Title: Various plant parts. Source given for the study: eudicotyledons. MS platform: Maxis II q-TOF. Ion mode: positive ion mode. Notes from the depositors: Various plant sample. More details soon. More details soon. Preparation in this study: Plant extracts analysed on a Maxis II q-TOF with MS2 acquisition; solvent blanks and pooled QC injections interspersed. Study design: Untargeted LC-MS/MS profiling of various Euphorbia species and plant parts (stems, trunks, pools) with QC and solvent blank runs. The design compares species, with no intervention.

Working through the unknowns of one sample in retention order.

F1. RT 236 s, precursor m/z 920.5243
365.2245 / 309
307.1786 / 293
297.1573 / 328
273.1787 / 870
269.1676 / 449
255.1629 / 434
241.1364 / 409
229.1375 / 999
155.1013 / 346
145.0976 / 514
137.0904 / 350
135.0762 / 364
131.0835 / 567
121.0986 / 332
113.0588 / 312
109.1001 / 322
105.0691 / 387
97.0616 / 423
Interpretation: Fragments with one fitting formula: 105.0691 C8H9+.

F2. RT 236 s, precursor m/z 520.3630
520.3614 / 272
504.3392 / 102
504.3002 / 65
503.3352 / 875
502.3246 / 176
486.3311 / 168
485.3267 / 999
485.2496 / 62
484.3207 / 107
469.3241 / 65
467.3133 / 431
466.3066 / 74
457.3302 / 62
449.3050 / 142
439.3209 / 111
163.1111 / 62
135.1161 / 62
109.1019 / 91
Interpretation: Best ion formula, uncertain: C30H50NO6+. A better scan would help confirm this. (p = 0.63).
Peak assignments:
  520.3614 = C30H50NO6+ precursor
  503.3352 = C30H47O6+ (loss of NH3)
  485.3267 = C30H45O5+ (loss of H2O + NH3)
  484.3207 = C30H44O5+•
  467.3133 = C30H43O4+ (loss of 2 H2O + NH3)
  457.3302 = C29H45O4+ (loss of CH5NO2)
  449.3050 = C30H41O3+ (loss of H9NO3)
  439.3209 = C29H43O3+ (loss of CH7NO3)
  163.1111 = C11H15O+
  109.1019 = C8H13+

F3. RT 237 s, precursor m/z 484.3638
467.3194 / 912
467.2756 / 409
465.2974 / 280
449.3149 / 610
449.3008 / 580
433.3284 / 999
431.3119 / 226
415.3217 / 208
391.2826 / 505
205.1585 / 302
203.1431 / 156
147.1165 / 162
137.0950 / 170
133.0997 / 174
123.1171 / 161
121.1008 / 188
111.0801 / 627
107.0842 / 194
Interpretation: Fragments with one fitting formula: 147.1165 C11H15+.

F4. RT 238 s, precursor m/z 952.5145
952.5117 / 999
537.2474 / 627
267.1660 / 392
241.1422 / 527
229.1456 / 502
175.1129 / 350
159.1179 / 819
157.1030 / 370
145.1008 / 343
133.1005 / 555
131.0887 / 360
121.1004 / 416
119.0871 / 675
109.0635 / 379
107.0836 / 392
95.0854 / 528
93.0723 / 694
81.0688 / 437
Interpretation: Fragments with one fitting formula: 145.1008 C11H13+, 95.0854 C7H11+.

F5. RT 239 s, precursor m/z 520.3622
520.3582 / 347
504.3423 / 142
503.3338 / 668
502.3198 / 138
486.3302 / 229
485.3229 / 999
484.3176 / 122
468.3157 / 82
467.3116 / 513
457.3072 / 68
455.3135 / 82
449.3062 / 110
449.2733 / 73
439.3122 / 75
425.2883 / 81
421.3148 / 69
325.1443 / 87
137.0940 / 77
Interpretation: Best ion formula, uncertain: C30H50NO6+. A better scan would help confirm this.

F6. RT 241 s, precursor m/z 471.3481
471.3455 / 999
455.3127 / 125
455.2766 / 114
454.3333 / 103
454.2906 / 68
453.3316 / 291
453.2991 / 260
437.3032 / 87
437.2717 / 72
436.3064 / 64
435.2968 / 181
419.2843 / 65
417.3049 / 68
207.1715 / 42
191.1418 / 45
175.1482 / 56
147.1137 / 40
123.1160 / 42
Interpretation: Best ion formula, uncertain: C30H47O4+.

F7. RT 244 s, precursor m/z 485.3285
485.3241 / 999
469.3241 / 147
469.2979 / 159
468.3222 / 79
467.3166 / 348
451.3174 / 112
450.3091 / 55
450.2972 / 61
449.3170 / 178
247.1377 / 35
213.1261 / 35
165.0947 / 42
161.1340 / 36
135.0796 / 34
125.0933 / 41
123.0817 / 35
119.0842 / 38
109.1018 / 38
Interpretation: Best ion formula, uncertain: C30H45O5+.

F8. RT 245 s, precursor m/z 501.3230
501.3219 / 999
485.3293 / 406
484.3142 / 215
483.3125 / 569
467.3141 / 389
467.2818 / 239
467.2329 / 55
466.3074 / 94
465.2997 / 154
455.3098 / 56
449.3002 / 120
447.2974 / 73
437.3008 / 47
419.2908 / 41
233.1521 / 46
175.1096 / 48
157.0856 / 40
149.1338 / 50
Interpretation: Best ion formula, uncertain: C30H45O6+.

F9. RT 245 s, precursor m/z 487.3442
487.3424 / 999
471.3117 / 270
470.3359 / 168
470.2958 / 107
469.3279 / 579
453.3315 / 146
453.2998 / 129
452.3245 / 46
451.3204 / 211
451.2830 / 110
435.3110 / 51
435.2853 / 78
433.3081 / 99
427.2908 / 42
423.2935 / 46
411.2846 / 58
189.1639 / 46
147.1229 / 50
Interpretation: Ion formula C30H47O5+; adduct and structure open.

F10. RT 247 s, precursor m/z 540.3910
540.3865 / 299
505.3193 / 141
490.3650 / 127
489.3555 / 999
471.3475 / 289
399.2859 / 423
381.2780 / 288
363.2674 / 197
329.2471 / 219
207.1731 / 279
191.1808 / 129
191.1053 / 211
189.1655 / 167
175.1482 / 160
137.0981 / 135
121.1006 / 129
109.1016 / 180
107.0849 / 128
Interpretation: Ion C30H54NO7+, likely [M+NH4]+ of C30H50O7; structure open.

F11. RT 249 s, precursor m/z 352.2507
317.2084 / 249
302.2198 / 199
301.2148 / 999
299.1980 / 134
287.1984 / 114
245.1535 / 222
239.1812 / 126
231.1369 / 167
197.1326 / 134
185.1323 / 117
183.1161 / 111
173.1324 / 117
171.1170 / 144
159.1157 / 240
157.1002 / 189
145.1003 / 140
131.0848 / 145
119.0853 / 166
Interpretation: Ion formula C20H34NO4+; adduct and structure open.

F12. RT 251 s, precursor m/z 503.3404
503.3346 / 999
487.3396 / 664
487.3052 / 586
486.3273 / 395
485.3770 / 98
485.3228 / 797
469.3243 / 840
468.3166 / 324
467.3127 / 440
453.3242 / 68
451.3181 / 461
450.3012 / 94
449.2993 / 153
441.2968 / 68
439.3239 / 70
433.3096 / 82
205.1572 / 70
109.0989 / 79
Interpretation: Ion formula C30H47O6+; adduct and structure open. A better scan would help confirm this.

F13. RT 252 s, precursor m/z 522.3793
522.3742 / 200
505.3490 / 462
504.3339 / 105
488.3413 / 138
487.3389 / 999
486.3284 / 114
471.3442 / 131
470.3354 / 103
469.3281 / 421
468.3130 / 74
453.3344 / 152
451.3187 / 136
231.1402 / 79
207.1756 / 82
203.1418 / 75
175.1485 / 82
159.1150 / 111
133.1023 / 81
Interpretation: Ion formula C30H52NO6+; adduct and structure open. A better scan would help confirm this.

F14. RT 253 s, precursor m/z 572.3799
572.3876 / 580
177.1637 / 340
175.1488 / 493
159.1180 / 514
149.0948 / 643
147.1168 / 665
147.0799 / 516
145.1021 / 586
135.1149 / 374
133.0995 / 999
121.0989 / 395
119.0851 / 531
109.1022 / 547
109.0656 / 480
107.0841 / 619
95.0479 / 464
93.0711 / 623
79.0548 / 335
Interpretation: Fragments with one fitting formula: 147.1168 C11H15+, 145.1021 C11H13+, 119.0851 C9H11+, 109.0656 C7H9O+, 79.0548 C6H7+.

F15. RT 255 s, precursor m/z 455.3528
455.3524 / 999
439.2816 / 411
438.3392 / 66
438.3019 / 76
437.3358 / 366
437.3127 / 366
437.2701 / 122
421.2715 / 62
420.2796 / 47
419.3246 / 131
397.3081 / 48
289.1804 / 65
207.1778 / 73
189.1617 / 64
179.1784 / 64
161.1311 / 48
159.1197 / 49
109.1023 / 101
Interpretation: Best ion formula, uncertain: C30H47O3+.

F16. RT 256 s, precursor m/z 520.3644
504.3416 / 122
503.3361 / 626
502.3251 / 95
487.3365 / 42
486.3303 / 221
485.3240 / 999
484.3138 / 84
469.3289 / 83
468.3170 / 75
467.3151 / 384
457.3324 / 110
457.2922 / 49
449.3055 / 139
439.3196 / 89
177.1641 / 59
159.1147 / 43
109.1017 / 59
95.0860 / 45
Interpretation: Best ion formula, uncertain: C30H50NO6+. A better scan would help confirm this. (p = 0.73).
Peak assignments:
  503.3361 = C30H47O6+ (loss of NH3)
  485.3240 = C30H45O5+ (loss of H2O + NH3)
  467.3151 = C30H43O4+ (loss of 2 H2O + NH3)
  457.3324 = C29H45O4+ (loss of CH5NO2)
  457.2922 = C28H41O5+ (loss of C2H9NO)
  449.3055 = C30H41O3+ (loss of H9NO3)
  439.3196 = C29H43O3+ (loss of CH7NO3)
  177.1641 = C13H21+
  109.1017 = C8H13+
  95.0860 = C7H11+

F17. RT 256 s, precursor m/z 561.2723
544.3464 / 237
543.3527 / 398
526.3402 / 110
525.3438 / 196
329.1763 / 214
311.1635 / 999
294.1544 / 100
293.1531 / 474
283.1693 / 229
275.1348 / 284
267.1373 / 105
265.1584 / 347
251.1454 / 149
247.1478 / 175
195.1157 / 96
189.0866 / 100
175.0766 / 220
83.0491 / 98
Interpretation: Best ion formula, uncertain: C30H41O10+. A better scan would help confirm this. (p = 0.83).
Peak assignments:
  329.1763 = C20H25O4+
  311.1635 = C20H23O3+
  293.1531 = C20H21O2+
  283.1693 = C19H23O2+
  267.1373 = C18H19O2+
  265.1584 = C19H21O+
  247.1478 = C19H19+
  195.1157 = C15H15+
  83.0491 = C5H7O+

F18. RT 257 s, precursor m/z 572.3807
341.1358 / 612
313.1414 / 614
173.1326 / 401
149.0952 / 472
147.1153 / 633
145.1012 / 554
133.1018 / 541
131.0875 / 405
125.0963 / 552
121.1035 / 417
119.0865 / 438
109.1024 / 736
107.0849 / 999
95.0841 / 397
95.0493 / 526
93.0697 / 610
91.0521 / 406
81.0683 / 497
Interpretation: Best ion formula, uncertain: C30H54NO9+. A better scan would help confirm this.

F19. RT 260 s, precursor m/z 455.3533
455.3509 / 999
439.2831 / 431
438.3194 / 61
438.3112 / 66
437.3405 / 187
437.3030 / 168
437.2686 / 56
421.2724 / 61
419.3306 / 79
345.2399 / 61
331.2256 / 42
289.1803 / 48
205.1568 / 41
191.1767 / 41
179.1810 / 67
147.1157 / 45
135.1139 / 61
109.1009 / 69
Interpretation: Ion formula C30H47O3+; adduct and structure open.

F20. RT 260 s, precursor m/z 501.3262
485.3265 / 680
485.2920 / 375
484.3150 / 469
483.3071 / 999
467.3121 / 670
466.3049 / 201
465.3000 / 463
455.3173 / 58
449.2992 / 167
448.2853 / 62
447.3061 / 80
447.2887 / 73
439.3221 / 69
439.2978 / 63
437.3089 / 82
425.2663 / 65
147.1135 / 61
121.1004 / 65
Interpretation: Best ion formula, uncertain: C30H45O6+. A better scan would help confirm this.

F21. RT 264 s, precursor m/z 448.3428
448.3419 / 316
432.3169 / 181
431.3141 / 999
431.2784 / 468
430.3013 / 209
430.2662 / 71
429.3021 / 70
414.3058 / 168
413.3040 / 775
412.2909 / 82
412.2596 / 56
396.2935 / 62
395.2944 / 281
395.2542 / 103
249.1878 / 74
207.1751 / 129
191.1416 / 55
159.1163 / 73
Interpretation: Neutral losses: NH3 to 431.3141, H2O + NH3 to 413.3040. Fragments with one fitting formula: 159.1163 C12H15+.

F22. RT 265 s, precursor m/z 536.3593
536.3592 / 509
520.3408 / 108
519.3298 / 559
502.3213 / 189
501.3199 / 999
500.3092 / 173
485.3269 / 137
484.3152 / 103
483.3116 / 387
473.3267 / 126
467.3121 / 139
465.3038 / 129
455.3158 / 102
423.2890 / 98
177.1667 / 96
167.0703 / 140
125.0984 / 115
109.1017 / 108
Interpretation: Best ion formula, uncertain: C30H50NO7+. (p = 0.79).
Peak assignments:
  536.3592 = C30H50NO7+ precursor
  520.3408 = C30H48O7+•
  519.3298 = C30H47O7+ (loss of NH3)
  501.3199 = C30H45O6+ (loss of H2O + NH3)
  483.3116 = C30H43O5+ (loss of 2 H2O + NH3)
  473.3267 = C29H45O5+ (loss of CH5NO2)
  455.3158 = C29H43O4+ (loss of CH7NO3)
  423.2890 = C28H39O3+ (loss of C2H11NO4)
  167.0703 = C9H11O3+
  109.1017 = C8H13+

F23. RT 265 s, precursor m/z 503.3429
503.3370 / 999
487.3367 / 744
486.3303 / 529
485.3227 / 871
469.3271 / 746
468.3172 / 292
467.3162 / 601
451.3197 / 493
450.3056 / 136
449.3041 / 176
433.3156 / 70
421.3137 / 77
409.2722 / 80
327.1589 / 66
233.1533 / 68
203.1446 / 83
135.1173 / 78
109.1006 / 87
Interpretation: Fragments with one fitting formula: 109.1006 C8H13+.

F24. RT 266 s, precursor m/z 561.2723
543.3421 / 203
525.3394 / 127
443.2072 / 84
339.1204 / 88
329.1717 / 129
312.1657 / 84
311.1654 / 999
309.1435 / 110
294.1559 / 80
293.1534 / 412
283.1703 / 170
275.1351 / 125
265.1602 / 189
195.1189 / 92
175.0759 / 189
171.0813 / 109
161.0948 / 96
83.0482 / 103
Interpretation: Best ion formula, uncertain: C30H41O10+. (p = 0.89).
Peak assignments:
  443.2072 = C25H31O7+ (loss of C5H10O3)
  311.1654 = C20H23O3+
  293.1534 = C20H21O2+
  283.1703 = C19H23O2+
  265.1602 = C19H21O+
  175.0759 = C11H11O2+
  171.0813 = C12H11O+
  83.0482 = C5H7O+

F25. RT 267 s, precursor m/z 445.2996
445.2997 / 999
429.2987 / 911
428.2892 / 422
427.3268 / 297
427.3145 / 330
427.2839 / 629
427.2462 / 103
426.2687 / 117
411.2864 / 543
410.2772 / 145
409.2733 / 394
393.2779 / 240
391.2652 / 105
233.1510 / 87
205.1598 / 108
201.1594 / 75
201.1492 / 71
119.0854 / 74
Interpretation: Neutral losses: 3 H2O to 391.2652. Fragments with one fitting formula: 119.0854 C9H11+.
